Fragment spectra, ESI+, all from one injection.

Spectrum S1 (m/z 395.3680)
81.071 (26)(C6H9+)  91.054 (10)(C7H7+)  93.071 (14)(C7H9+)
95.086 (30)(C7H11+)  105.070 (24)(C8H9+)  107.086 (19)(C8H11+)
109.101 (29)(C8H13+)  117.069 (12)(C9H9+)  119.087 (12)(C9H11+)
121.102 (18)(C9H13+)  123.118 (15)(C9H15+)  131.086 (29)(C10H11+)
133.102 (59)(C10H13+)  135.118 (15)(C10H15+)  137.134 (9)(C10H17+)
143.085 (11)(C11H11+)  145.101 (100)(C11H13+)  146.106 (10)
147.117 (47)(C11H15+)  148.121 (8)  149.133 (13)(C11H17+)
157.102 (31)(C12H13+)  159.118 (96)(C12H15+)  160.120 (10)
161.133 (19)(C12H17+)  163.150 (8)(C12H19+)  171.117 (9)(C13H15+)
173.133 (24)(C13H17+)  185.132 (14)(C14H17+)  187.148 (8)(C14H19+)
199.149 (22)(C15H19+)  201.163 (9)(C15H21+)  213.164 (20)(C16H21+)
241.195 (11)(C18H25+)  255.212 (10)(C19H27+)  395.368 (71)(precursor)
Annotation: Likely formula C29H50O2 ([M+H-2H2O]+, ion C29H47+). Likely class: Steroids and steroid derivatives. (p = 0.90). Observed at 9.3 min.

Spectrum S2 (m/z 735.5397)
79.067 (9)  87.045 (49)(C4H7O2+)  97.064 (5)(C6H9O+)
99.080 (28)(C6H11O+)  101.063 (7)  101.097 (15)(C6H13O+)
108.086 (96)  115.075 (42)(C6H11O2+)  117.091 (96)(C6H13O2+)
118.094 (12)  137.108 (47)  157.123 (66)(C9H17O2+)
158.124 (11)  159.138 (12)(C9H19O2+)  166.127 (21)
175.134 (100)(C9H19O3+)  176.137 (9)  184.074 (36)(C5H15NO4P+)
195.148 (10)(C11H19N2O+)  204.159 (6)(C10H22NO3+)  215.163 (5)(C12H23O3+)
233.176 (45)  251.182 (12)(C19H23+)  282.281 (12)(C18H36NO+)
291.216 (12)  309.229 (14)  337.103 (10)
349.255 (6)  365.136 (10)  367.268 (9)(C25H35O2+)
407.295 (5)  425.311 (13)  554.513 (18)
733.519 (11)
Annotation: Tentative composition C42H76N2O6P+. This scan alone may not settle the call. (p = 0.81). Observed at 9.5 min.

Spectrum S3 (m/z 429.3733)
81.071 (5)(C6H9+)  95.086 (11)(C7H11+)  97.100 (3)(C7H13+)
107.085 (6)(C8H11+)  109.101 (7)(C8H13+)  111.118 (3)(C8H15+)
119.086 (4)(C9H11+)  121.066 (3)(C8H9O+)  121.102 (5)(C9H13+)
123.116 (4)(C9H15+)  131.086 (3)(C10H11+)  133.101 (5)(C10H13+)
135.117 (7)(C10H15+)  137.133 (3)(C10H17+)  145.102 (5)(C11H13+)
147.117 (6)(C11H15+)  149.133 (4)(C11H17+)  157.101 (9)(C12H13+)
159.117 (9)(C12H15+)  163.113 (4)(C11H15O+)  163.148 (4)(C12H19+)
173.133 (4)(C13H17+)  175.112 (16)(C12H15O+)  185.134 (3)(C14H17+)
187.149 (3)(C14H19+)  189.127 (3)(C13H17O+)  197.134 (3)(C15H17+)
211.149 (3)(C16H19+)  213.163 (4)(C16H21+)  229.160 (4)(C16H21O+)
253.196 (4)  271.208 (3)(C19H27O+)  393.352 (10)(C29H45+ loss of 2 H2O)
411.363 (26)(C29H47O+ loss of H2O)  412.365 (7)  429.374 (100)(precursor)
Annotation: Tentatively CCC(CCC(C)C1CCC2C3C(=O)C=C4CC(O)CCC4(C)C3CCC12C)C(C)C or a related isomer (C29H48O2, [M+H]+). Likely class: Steroids and steroid derivatives. (p = 0.51). Observed at 9.5 min.
Candidates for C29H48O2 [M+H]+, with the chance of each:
- CCC(CCC(C)C1CCC2C3C(=O)C=C4CC(O)CCC4(C)C3CCC12C)C(C)C, p=0.24
- 6alpha-hydroxystigmast-4-en-3-one, CCC(CCC(C)C1CCC2C3CC(O)C4=CC(=O)CCC4(C)C3CCC12C)C(C)C, p=0.10
- CCC(CCC(C)C1CCC2C3C(C=O)=C4CC(O)CCC4(C)C3CCC12C)C(C)C, p=0.05
- not listed, p=0.61

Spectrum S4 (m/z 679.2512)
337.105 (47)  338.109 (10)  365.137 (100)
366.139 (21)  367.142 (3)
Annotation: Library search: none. Ranked ion formulas (unconfirmed): C40H39O10+ (100% of fragment height). Observed at 9.7 min.

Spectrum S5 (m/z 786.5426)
87.045 (1)(C4H7O2+)  99.081 (1)(C6H11O+)  117.091 (4)(C6H13O2+)
157.103 (2)(C12H13+)  157.124 (2)(C9H17O2+)  175.135 (3)(C9H19O3+)
184.073 (8)  185.076 (1)  186.125 (3)(C11H17NNa+)
215.146 (1)(C15H19O+)  233.175 (2)(C12H25O4+)  244.166 (1)(C14H23NNaO+)
273.189 (1)  291.216 (1)  313.199 (1)
331.210 (2)  337.103 (1)  371.242 (1)
389.251 (4)  390.259 (1)  429.280 (1)
447.295 (6)  448.297 (1)  505.336 (5)
506.341 (1)  561.360 (1)  563.375 (4)
564.380 (2)  621.418 (3)  622.424 (1)
679.459 (3)  680.461 (1)  737.503 (2)
738.505 (1)  783.594 (1)  786.542 (100)(precursor)
Annotation: Tentative composition C44H78NNaO7P+. This ion alone may not settle the call. (p = 0.79). Observed at 9.6 min.

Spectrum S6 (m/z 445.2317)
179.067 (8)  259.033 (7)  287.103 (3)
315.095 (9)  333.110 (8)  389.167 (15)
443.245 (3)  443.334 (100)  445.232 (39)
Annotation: Tentative composition C20H39NaO7P+. Some main peaks are unassigned, so the spectrum may be mixed. Observed at 10.6 min.

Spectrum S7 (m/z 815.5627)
99.081 (1)(C6H11O+)  115.076 (1)(C6H11O2+)  117.091 (4)(C6H13O2+)
157.105 (3)  157.122 (2)(C9H17O2+)  175.133 (3)(C9H19O3+)
177.119 (1)  184.074 (2)  186.124 (3)
206.140 (1)  215.145 (1)(C15H19O+)  233.176 (3)(C12H25O4+)
244.167 (1)  273.189 (1)(C18H25O2+)  291.215 (1)
313.198 (1)  331.212 (1)  337.106 (1)
371.245 (1)  389.250 (4)  447.293 (6)
448.296 (1)  505.335 (6)  506.338 (2)
563.378 (4)  564.380 (2)  621.418 (4)
622.425 (2)  677.451 (1)  679.457 (4)
680.464 (1)  737.504 (3)  738.505 (2)
795.546 (3)  796.551 (1)  815.563 (100)(precursor)
Annotation: Tentative composition C46H81NaO8P+. This ion alone may not settle the call. (p = 0.87). Observed at 9.8 min.

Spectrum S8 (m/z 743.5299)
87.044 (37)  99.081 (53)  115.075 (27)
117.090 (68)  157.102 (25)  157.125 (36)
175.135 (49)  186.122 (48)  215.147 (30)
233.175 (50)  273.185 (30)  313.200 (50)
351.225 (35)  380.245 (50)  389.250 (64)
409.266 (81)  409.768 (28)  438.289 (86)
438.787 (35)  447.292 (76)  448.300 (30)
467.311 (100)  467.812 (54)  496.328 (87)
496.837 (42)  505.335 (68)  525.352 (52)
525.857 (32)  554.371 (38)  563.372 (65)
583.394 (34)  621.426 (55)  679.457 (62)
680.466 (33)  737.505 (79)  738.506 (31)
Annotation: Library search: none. Formula: undetermined. Fragments with one fitting formula: 157.125 C9H17O2+, 87.044 C4H7O2+. Observed at 10.2 min.

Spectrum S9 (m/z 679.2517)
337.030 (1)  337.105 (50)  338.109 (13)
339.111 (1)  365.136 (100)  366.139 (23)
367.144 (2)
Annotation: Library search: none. Ranked ion formulas (unconfirmed): C40H39O10+ (100% of fragment height). Observed at 10.3 min.

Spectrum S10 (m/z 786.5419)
81.032 (1)(C3H6NaO+)  99.081 (2)(C6H11O+)  115.076 (2)(C6H11O2+)
117.092 (4)(C6H13O2+)  157.104 (2)  157.121 (2)(C9H17O2+)
175.133 (3)(C9H19O3+)  184.073 (5)  186.125 (3)(C11H17NNa+)
215.145 (1)(C15H19O+)  233.176 (2)(C12H25O4+)  244.167 (1)(C14H23NNaO+)
273.187 (1)(C18H25O2+)  313.197 (2)  331.209 (2)
371.245 (1)  387.240 (1)  389.251 (4)
390.255 (1)  445.280 (1)  447.293 (5)
448.294 (1)  503.317 (1)  505.334 (5)
506.340 (1)  561.361 (1)  563.379 (4)
564.382 (1)  621.418 (4)  622.420 (2)
677.442 (1)  679.461 (4)  680.462 (2)
737.504 (3)  738.502 (1)  786.541 (100)(precursor)
Annotation: Tentative composition C44H78NNaO7P+. This ion alone may not settle the call. (p = 0.69). Observed at 9.7 min.

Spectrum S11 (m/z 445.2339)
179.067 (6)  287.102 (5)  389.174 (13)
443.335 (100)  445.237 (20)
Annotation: Tentative composition C20H39NaO7P+. Some main peaks are unassigned, so the spectrum may be mixed. Observed at 9.9 min.

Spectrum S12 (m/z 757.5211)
99.080 (1)(C6H11O+)  115.075 (1)(C6H11O2+)  117.092 (4)(C6H13O2+)
157.104 (2)  157.121 (2)  175.132 (3)(C9H19O3+)
184.074 (6)  186.126 (3)(C11H17NNa+)  215.146 (1)(C15H19O+)
233.175 (2)  273.190 (1)  291.213 (1)
313.200 (2)  331.209 (1)  371.243 (1)
389.252 (4)  390.260 (1)  429.285 (1)
445.237 (1)  445.279 (1)(C20H43N2NaO5P+)  447.293 (5)
448.296 (1)  505.334 (5)  506.333 (1)
561.356 (1)  563.378 (4)  564.380 (1)
621.420 (4)  622.424 (1)  677.452 (1)
679.463 (2)  680.469 (1)  737.494 (2)
738.511 (1)  755.573 (2)  757.521 (100)(precursor)
Annotation: Tentative composition C42H75N2NaO6P+. This ion alone may not settle the call. (p = 0.80). Observed at 9.4 min.

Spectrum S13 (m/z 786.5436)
81.032 (1)  99.080 (1)  115.075 (1)(C6H11O2+)
117.092 (8)(C6H13O2+)  157.105 (3)  175.133 (4)(C9H19O3+)
184.073 (31)  185.071 (1)  186.126 (1)(C11H17NNa+)
215.145 (3)(C15H19O+)  233.175 (2)(C12H25O4+)  235.161 (1)
244.169 (1)  313.201 (1)  331.209 (1)
337.109 (3)  389.251 (3)  445.232 (2)
447.293 (5)  448.295 (2)  503.316 (1)
505.335 (5)  563.378 (5)  564.373 (1)
606.627 (1)  619.396 (1)  621.412 (4)
622.420 (1)  679.456 (4)  680.466 (2)
737.508 (2)  738.518 (1)  783.599 (3)
784.439 (1)  784.589 (1)  786.543 (100)(precursor)
Annotation: Tentative composition C44H78NNaO7P+. This ion alone may not settle the call. (p = 0.75). Observed at 9.6 min.

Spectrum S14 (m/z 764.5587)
79.065 (12)  87.044 (32)(C4H7O2+)  97.065 (8)(C6H9O+)
99.081 (29)(C6H11O+)  101.059 (6)(C5H9O2+)  101.099 (10)
108.087 (78)  115.076 (60)(C6H11O2+)  117.071 (6)(C9H9+)
117.091 (100)(C6H13O2+)  118.096 (9)  133.087 (5)
137.106 (27)  157.123 (56)(C9H17O2+)  158.129 (5)
159.139 (10)(C9H19O2+)  166.128 (22)  173.118 (7)(C9H17O3+)
175.133 (86)(C9H19O3+)  176.137 (9)  184.074 (45)(C5H15NO4P+)
185.077 (10)  233.174 (52)(C12H25O4+)  234.180 (12)
251.186 (8)  291.216 (11)  309.228 (8)
337.103 (11)  365.136 (5)  367.267 (13)
425.317 (7)(C25H46O3P+)  483.352 (4)
Annotation: Probably PC O-36:6, C44H78NO7P, as [M+H]+. This scan alone may not settle the call. (p = 0.72). Observed at 9.7 min.

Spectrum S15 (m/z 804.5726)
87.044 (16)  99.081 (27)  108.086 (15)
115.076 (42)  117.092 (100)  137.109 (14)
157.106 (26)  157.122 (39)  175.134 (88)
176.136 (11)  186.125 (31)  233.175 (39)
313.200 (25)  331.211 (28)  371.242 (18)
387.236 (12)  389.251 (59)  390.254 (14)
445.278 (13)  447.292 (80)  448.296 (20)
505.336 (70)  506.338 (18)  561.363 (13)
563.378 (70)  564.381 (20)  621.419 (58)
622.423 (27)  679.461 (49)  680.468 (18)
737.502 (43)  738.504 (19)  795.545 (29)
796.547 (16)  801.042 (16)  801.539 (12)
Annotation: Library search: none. Formula: undetermined. Fragments with one fitting formula: 137.109 C8H13N2+, 87.044 C4H7O2+. Observed at 9.9 min.

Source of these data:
Source: Homo sapiens
Instrument: maXis
Preparation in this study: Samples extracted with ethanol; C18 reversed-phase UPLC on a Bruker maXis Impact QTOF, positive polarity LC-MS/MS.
Method: C18 RP-UPLC maXis Impact positive mode
Clinical group: healthy late preterm infant
Material: oral cavity swab
